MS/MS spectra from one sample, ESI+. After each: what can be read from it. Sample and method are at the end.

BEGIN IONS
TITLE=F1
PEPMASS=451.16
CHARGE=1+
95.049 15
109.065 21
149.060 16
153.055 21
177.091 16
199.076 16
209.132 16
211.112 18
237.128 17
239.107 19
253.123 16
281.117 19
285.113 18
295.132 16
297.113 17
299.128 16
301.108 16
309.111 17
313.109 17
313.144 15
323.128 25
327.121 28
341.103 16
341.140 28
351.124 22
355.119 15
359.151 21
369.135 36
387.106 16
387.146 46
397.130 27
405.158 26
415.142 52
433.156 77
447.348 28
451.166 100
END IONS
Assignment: By mass alone: 153.055 C8H9O3+, 109.065 C7H9O+, 95.049 C6H7O+. Formula: undetermined. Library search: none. RT 225 s.

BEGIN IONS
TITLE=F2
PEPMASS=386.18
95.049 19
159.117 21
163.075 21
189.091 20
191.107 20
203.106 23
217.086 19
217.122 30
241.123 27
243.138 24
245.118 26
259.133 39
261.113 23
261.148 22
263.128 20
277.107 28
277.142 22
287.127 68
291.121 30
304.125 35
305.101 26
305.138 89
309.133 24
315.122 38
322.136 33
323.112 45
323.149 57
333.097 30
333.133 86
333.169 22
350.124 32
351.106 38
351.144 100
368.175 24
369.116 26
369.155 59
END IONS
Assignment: By mass alone: 159.117 C12H15+, 95.049 C6H7O+. Formula: undetermined. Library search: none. RT 268 s.

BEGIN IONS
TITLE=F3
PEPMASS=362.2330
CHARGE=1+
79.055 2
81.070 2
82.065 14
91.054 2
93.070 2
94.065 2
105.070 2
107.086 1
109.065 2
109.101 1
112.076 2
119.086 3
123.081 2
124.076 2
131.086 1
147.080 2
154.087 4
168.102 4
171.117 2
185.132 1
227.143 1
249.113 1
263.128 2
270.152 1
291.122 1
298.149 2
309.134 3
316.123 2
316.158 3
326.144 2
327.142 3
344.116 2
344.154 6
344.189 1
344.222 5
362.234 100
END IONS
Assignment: By mass alone: 171.117 C13H15+, 154.087 C8H12NO2+, 131.086 C10H11+, 124.076 C7H10NO+, 123.081 C8H11O+, 119.086 C9H11+, 112.076 C6H10NO+, 109.101 C8H13+, 109.065 C7H9O+, 107.086 C8H11+, 105.070 C8H9+, 94.065 C6H8N+, 93.070 C7H9+, 91.054 C7H7+, 82.065 C5H8N+, 81.070 C6H9+, 79.055 C6H7+. Possible markers: 91.054 (benzyl or tropylium). Formula: undetermined. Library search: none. RT 289 s.

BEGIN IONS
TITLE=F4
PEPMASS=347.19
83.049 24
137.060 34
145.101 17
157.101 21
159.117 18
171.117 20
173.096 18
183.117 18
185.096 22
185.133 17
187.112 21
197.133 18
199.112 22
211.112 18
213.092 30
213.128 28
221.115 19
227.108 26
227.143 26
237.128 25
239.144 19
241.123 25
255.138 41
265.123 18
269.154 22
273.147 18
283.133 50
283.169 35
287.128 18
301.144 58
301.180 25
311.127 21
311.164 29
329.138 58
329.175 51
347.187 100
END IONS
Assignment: Probably not a sample metabolite as such: calcium adduct ion, CaC16H34NO2Cl+. RT 334 s.

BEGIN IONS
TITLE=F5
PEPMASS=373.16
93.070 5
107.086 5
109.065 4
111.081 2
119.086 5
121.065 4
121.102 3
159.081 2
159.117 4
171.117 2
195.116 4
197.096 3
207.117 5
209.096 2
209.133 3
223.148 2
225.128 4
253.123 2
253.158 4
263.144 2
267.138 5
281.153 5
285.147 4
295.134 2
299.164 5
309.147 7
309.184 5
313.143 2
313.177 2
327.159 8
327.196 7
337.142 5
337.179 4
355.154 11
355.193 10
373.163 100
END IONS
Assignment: By mass alone: 171.117 C13H15+, 159.117 C12H15+, 121.065 C8H9O+, 119.086 C9H11+, 111.081 C7H11O+, 109.065 C7H9O+, 107.086 C8H11+, 93.070 C7H9+. Formula: undetermined. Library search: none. RT 386 s.

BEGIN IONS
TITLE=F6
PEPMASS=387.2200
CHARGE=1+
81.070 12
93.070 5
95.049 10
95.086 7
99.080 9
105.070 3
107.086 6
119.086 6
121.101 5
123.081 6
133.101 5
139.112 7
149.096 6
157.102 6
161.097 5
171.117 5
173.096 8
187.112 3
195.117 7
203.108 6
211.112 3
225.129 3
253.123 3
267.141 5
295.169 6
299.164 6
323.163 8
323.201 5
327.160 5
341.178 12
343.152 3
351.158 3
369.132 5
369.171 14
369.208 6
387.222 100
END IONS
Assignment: By mass alone: 171.117 C13H15+, 149.096 C10H13O+, 139.112 C9H15O+, 133.101 C10H13+, 123.081 C8H11O+, 121.101 C9H13+, 119.086 C9H11+, 107.086 C8H11+, 105.070 C8H9+, 99.080 C6H11O+, 95.086 C7H11+, 95.049 C6H7O+, 93.070 C7H9+, 81.070 C6H9+. Formula: undetermined. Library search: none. RT 388 s.

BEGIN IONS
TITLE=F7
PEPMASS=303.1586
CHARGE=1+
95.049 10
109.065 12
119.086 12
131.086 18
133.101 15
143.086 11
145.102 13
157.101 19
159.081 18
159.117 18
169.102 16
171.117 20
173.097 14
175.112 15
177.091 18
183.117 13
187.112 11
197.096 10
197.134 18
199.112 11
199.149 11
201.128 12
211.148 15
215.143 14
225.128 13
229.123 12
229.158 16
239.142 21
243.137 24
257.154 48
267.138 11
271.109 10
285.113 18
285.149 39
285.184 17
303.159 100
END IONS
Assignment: By mass alone: 171.117 C13H15+, 169.102 C13H13+, 159.117 C12H15+, 143.086 C11H11+, 133.101 C10H13+, 131.086 C10H11+, 119.086 C9H11+, 109.065 C7H9O+, 95.049 C6H7O+. Formula: undetermined. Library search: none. RT 405 s.

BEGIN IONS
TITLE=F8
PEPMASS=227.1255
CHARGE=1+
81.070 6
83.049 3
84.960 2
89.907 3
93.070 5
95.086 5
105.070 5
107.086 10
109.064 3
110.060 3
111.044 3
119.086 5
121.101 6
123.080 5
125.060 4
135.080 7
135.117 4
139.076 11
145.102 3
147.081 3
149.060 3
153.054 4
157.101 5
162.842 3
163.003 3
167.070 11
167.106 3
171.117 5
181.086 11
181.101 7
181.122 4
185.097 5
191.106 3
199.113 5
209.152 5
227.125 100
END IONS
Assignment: Formula: undetermined. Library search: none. RT 435 s.

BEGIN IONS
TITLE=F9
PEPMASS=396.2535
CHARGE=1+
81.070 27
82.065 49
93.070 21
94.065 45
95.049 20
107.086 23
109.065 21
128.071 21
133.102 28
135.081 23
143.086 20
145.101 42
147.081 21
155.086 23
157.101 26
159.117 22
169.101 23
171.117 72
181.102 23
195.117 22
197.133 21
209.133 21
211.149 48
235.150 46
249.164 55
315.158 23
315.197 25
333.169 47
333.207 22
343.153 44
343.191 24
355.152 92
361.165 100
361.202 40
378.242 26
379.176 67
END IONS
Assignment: By mass alone: 171.117 C13H15+, 169.101 C13H13+, 159.117 C12H15+, 155.086 C12H11+, 143.086 C11H11+, 135.081 C9H11O+, 133.102 C10H13+, 128.071 C6H10NO2+, 109.065 C7H9O+, 107.086 C8H11+, 95.049 C6H7O+, 94.065 C6H8N+, 93.070 C7H9+, 82.065 C5H8N+, 81.070 C6H9+. Formula: undetermined. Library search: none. RT 440 s.

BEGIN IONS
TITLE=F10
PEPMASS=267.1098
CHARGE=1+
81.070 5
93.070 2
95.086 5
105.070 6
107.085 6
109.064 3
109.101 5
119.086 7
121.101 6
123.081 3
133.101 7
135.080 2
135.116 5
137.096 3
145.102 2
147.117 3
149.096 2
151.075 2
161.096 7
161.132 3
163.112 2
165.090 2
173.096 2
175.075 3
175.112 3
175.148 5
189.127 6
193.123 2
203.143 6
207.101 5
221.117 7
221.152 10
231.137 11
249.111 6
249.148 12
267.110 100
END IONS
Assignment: By mass alone: 163.112 C11H15O+, 149.096 C10H13O+, 147.117 C11H15+, 137.096 C9H13O+, 135.080 C9H11O+, 133.101 C10H13+, 123.081 C8H11O+, 121.101 C9H13+, 119.086 C9H11+, 109.101 C8H13+, 107.085 C8H11+, 105.070 C8H9+, 95.086 C7H11+, 93.070 C7H9+, 81.070 C6H9+. Formula: undetermined. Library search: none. RT 444 s.

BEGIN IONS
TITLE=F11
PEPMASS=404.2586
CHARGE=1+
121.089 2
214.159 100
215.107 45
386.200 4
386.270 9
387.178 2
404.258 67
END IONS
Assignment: Formula: undetermined. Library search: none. RT 451 s.

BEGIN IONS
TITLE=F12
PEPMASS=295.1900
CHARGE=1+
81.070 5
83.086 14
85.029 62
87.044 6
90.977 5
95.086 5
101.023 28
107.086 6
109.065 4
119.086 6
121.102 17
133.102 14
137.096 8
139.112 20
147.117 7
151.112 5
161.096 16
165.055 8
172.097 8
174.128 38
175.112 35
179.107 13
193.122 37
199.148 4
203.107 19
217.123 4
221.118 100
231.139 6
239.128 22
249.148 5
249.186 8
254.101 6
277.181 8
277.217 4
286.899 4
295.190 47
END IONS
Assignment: By mass alone: 174.128 C12H16N+, 151.112 C10H15O+, 147.117 C11H15+, 139.112 C9H15O+, 137.096 C9H13O+, 133.102 C10H13+, 121.102 C9H13+, 119.086 C9H11+, 107.086 C8H11+, 101.023 C4H5O3+, 95.086 C7H11+, 87.044 C4H7O2+, 85.029 C4H5O2+, 83.086 C6H11+. Formula: undetermined. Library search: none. RT 577 s.

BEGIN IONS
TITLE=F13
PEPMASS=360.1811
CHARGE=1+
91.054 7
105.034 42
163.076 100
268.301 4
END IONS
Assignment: By mass alone: 91.054 C7H7+. Formula: undetermined. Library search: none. RT 628 s.

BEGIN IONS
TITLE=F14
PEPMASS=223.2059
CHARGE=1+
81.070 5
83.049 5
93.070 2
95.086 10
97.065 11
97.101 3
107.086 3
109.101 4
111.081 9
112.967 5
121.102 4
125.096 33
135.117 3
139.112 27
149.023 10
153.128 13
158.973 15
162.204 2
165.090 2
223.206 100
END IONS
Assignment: By mass alone: 153.128 C10H17O+, 139.112 C9H15O+, 135.117 C10H15+, 125.096 C8H13O+, 121.102 C9H13+, 111.081 C7H11O+, 109.101 C8H13+, 107.086 C8H11+, 97.101 C7H13+, 97.065 C6H9O+, 95.086 C7H11+, 93.070 C7H9+, 83.049 C5H7O+, 81.070 C6H9+. Formula: undetermined. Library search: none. RT 646 s.

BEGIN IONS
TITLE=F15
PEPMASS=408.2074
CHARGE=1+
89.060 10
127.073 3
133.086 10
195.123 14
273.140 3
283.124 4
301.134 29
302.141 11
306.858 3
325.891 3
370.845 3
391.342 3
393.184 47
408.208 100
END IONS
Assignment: By mass alone: 133.086 C6H13O3+, 89.060 C4H9O2+. Possible markers: 133.086 (polyethylene glycol unit), 89.060 (polyethylene glycol unit). Formula: undetermined. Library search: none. RT 666 s.

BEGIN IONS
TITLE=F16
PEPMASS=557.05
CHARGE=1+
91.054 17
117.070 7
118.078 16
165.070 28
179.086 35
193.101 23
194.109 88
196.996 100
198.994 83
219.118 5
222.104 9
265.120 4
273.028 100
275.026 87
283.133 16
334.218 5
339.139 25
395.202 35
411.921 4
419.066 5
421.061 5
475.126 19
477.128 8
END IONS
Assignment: By mass alone: 117.070 C9H9+, 91.054 C7H7+. Possible markers: 91.054 (benzyl or tropylium). Formula: undetermined. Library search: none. RT 675 s.

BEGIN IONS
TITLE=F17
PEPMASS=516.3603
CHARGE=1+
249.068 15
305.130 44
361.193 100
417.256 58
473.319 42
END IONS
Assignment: Formula: undetermined. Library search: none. RT 714 s.

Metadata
Source given for the study: environmental samples
MS platform: Q Exactive
Preparation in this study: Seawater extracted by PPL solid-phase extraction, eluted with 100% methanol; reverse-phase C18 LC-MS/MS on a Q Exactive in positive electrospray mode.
Material: seawater dissolved organic matter
Latitude and longitude as deposited: 34.85 N, 121.50 W
Method: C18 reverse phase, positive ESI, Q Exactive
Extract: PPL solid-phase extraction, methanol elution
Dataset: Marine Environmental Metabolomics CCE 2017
